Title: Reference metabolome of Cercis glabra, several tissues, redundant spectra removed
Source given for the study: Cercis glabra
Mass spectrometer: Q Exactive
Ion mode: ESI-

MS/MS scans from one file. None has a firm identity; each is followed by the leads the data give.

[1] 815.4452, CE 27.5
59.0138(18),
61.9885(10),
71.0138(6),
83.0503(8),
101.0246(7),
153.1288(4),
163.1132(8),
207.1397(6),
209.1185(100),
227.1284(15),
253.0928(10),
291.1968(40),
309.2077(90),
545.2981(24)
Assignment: Low-mass fragments fit 163.1132 C11H15O-, 101.0246 C4H5O3-, 83.0503 C5H7O-, 71.0138 C3H3O2-, 59.0138 C2H3O2-.

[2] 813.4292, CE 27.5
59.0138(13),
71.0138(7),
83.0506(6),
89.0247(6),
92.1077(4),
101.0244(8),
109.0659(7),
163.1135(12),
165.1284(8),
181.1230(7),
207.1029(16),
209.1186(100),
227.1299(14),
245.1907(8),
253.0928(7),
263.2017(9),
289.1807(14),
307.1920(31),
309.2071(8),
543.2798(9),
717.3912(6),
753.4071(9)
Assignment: Low-mass fragments fit 165.1284 C11H17O-, 163.1135 C11H15O-, 109.0659 C7H9O-, 101.0244 C4H5O3-, 89.0247 C3H5O3-, 83.0506 C5H7O-, 71.0138 C3H3O2-, 59.0138 C2H3O2-.

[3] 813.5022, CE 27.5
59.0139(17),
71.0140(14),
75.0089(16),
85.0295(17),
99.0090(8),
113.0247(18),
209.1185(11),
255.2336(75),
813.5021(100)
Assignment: Low-mass fragments fit 113.0247 C5H5O3-, 99.0090 C4H3O3-, 85.0295 C4H5O2-, 75.0089 C2H3O3-, 71.0140 C3H3O2-, 59.0139 C2H3O2-. Possible markers: 113.0247 (hexuronic acid or hexose fragment).

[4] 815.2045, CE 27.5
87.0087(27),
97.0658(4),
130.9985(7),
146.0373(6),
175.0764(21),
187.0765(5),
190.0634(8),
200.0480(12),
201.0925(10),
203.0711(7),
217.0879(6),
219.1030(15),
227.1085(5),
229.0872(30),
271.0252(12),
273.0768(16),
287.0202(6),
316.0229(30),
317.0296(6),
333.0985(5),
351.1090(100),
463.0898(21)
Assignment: Best ion formula, uncertain: C38H39O20-.
Annotated peaks: 463.0898: C21H19O12-; 351.1090: C17H19O8-; 333.0985: C17H17O7-; 317.0296: C15H9O8-; 316.0229: C15H8O8-•; 273.0768: C15H13O5-; 229.0872: C14H13O3-; 227.1085: C15H15O2-; 219.1030: C13H15O3-; 217.0879: C13H13O3-; 203.0711: C12H11O3-; 201.0925: C13H13O2-; 200.0480: C12H8O3-•; 187.0765: C12H11O2-; 175.0764: C11H11O2-; 130.9985: C4H3O5-; 97.0658: C6H9O-; 87.0087: C3H3O3-

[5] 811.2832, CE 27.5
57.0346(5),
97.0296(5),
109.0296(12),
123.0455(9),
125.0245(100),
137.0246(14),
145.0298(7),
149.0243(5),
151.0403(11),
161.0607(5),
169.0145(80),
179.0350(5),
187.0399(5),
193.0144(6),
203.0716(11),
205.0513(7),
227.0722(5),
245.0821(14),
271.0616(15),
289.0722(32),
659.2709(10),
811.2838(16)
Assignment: Low-mass fragments fit 125.0245 C6H5O3-, 123.0455 C7H7O2-, 109.0296 C6H5O2-.

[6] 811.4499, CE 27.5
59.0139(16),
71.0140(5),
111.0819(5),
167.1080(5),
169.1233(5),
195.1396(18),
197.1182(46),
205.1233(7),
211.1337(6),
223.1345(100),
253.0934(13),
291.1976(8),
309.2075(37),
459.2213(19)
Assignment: Low-mass fragments fit 111.0819 C7H11O-, 59.0139 C2H3O2-.

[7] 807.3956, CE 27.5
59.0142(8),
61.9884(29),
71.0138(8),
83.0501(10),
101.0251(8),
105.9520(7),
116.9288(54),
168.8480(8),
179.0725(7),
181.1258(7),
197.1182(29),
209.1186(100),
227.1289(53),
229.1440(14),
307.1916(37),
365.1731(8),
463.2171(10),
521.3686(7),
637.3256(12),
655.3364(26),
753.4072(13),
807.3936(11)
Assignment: Low-mass fragments fit 101.0251 C4H5O3-, 83.0501 C5H7O-, 71.0138 C3H3O2-, 59.0142 C2H3O2-.

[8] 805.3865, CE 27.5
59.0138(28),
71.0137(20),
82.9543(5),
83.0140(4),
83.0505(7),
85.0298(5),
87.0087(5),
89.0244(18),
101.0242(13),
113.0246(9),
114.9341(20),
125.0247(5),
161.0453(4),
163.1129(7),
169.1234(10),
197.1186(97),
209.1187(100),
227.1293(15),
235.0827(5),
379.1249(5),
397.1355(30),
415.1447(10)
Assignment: Low-mass fragments fit 163.1129 C11H15O-, 125.0247 C6H5O3-, 113.0246 C5H5O3-, 101.0242 C4H5O3-, 89.0244 C3H5O3-, 87.0087 C3H3O3-, 85.0298 C4H5O2-, 83.0505 C5H7O-, 71.0137 C3H3O2-, 59.0138 C2H3O2-. Possible markers: 89.0244 (lactate).

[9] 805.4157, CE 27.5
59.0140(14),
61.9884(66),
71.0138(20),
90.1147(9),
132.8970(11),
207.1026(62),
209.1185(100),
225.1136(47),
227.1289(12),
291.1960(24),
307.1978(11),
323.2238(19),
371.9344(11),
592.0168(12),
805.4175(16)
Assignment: Low-mass fragments fit 71.0138 C3H3O2-, 59.0140 C2H3O2-.

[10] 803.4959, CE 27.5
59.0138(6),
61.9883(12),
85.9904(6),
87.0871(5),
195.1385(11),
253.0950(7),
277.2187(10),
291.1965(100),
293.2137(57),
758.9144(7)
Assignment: Best ion formula, uncertain: C45H71O12-.
Annotated peaks: 293.2137: C18H29O3-; 291.1965: C18H27O3-; 277.2187: C18H29O2-; 195.1385: C12H19O2-; 59.0138: C2H3O2-

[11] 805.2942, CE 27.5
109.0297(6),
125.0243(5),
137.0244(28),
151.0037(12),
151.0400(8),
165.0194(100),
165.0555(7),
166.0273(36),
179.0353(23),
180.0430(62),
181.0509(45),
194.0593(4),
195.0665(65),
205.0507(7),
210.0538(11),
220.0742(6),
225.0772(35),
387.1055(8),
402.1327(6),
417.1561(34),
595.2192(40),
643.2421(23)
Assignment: Tentatively COc1cc(C(O)C(CO)Oc2c(OC)cc(C3OCC4C(c5cc(OC)c(OC6OC(CO)C(O)C(O)C6O)c(OC)c5)OCC34)cc2OC)cc(OC)c1O or a related isomer (C39H50O18, [M-H]-). Likely class: Lignan glycosides.
Annotated peaks: 643.2421: C33H39O13-; 595.2192: C32H35O11-; 417.1561: C22H25O8-; 225.0772: C11H13O5-; 210.0538: C10H10O5-•; 205.0507: C11H9O4-; 195.0665: C10H11O4-; 181.0509: C9H9O4-; 180.0430: C9H8O4-•; 179.0353: C9H7O4-; 166.0273: C8H6O4-•; 165.0555: C9H9O3-; 165.0194: C8H5O4-; 151.0400: C8H7O3-; 137.0244: C7H5O3-; 125.0243: C6H5O3-; 109.0297: C6H5O2-

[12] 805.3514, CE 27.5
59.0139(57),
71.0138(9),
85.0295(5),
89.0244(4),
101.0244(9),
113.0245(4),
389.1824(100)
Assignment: Low-mass fragments fit 101.0244 C4H5O3-, 71.0138 C3H3O2-, 59.0139 C2H3O2-.

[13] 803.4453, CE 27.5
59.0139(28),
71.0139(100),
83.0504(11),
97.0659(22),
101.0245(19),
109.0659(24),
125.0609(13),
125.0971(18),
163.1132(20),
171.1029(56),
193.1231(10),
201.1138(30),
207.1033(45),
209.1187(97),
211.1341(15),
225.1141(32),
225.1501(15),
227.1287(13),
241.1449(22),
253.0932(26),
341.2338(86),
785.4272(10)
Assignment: Best ion formula, uncertain: C40H67O16-.
Annotated peaks: 341.2338: C19H33O5-; 253.0932: C9H17O8-; 241.1449: C13H21O4-; 227.1287: C12H19O4-; 225.1501: C13H21O3-; 225.1141: C12H17O4-; 211.1341: C12H19O3-; 209.1187: C12H17O3-; 207.1033: C12H15O3-; 201.1138: C10H17O4-; 193.1231: C12H17O2-; 171.1029: C9H15O3-; 163.1132: C11H15O-; 125.0971: C8H13O-; 125.0609: C7H9O2-; 109.0659: C7H9O-; 101.0245: C4H5O3-; 97.0659: C6H9O-; 83.0504: C5H7O-; 71.0139: C3H3O2-; 59.0139: C2H3O2-

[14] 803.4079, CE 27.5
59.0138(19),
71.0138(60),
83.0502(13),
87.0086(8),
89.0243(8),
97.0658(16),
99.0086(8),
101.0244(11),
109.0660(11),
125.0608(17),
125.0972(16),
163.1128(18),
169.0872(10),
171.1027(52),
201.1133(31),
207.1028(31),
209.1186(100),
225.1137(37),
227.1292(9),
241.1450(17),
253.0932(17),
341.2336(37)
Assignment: Low-mass fragments fit 171.1027 C9H15O3-, 163.1128 C11H15O-, 125.0972 C8H13O-, 125.0608 C7H9O2-, 109.0660 C7H9O-, 101.0244 C4H5O3-, 99.0086 C4H3O3-, 97.0658 C6H9O-, 89.0243 C3H5O3-, 87.0086 C3H3O3-, 83.0502 C5H7O-, 71.0138 C3H3O2-, 59.0138 C2H3O2-.

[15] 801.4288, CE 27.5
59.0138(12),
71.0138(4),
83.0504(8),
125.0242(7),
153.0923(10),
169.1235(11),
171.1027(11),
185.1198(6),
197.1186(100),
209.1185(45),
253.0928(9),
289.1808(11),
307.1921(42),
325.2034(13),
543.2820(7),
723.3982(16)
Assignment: Low-mass fragments fit 171.1027 C9H15O3-, 169.1235 C10H17O2-, 83.0504 C5H7O-, 59.0138 C2H3O2-.

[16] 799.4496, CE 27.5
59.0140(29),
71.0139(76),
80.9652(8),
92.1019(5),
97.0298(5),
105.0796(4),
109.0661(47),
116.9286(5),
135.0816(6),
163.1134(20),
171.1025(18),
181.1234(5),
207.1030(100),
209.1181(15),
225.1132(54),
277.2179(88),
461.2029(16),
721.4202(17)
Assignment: Low-mass fragments fit 163.1134 C11H15O-, 135.0816 C9H11O-, 109.0661 C7H9O-, 97.0298 C5H5O2-, 71.0139 C3H3O2-, 59.0140 C2H3O2-.

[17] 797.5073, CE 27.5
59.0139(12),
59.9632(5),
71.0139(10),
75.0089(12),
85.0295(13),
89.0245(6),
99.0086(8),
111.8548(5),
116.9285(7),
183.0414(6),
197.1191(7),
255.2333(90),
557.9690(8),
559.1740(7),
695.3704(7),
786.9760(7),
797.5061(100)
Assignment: Low-mass fragments fit 99.0086 C4H3O3-, 89.0245 C3H5O3-, 85.0295 C4H5O2-, 75.0089 C2H3O3-, 71.0139 C3H3O2-, 59.0139 C2H3O2-.

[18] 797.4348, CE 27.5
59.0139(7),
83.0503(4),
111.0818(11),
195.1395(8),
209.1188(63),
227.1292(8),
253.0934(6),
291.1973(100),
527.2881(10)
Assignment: Low-mass fragments fit 111.0818 C7H11O-, 59.0139 C2H3O2-.

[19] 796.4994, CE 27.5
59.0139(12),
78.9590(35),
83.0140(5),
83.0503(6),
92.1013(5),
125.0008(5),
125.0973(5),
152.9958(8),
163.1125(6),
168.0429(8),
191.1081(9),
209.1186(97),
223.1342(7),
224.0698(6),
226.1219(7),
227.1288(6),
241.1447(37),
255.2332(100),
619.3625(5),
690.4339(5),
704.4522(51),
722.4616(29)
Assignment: Low-mass fragments fit 83.0503 C5H7O-, 59.0139 C2H3O2-.

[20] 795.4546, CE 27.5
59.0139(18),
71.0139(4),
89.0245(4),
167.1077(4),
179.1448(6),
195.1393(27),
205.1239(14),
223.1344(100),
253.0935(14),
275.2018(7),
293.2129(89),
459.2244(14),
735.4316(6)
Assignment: Best ion formula, uncertain: C42H67O14-.
Annotated peaks: 735.4316: C40H63O12- (C2H4O2 lost); 459.2244: C22H35O10-; 293.2129: C18H29O3-; 275.2018: C18H27O2-; 253.0935: C9H17O8-; 223.1344: C13H19O3-; 205.1239: C13H17O2-; 195.1393: C12H19O2-; 179.1448: C12H19O-; 167.1077: C10H15O2-; 89.0245: C3H5O3-; 71.0139: C3H3O2-; 59.0139: C2H3O2-

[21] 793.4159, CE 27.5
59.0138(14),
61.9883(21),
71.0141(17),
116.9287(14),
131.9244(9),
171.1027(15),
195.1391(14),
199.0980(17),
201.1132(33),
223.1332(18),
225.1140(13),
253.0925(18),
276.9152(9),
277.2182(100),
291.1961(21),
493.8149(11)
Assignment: Low-mass fragments fit 71.0141 C3H3O2-, 59.0138 C2H3O2-.

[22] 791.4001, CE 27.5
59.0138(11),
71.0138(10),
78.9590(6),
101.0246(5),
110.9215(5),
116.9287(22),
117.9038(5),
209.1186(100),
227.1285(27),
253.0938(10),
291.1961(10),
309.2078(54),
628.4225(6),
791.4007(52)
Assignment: Low-mass fragments fit 101.0246 C4H5O3-, 71.0138 C3H3O2-, 59.0138 C2H3O2-.
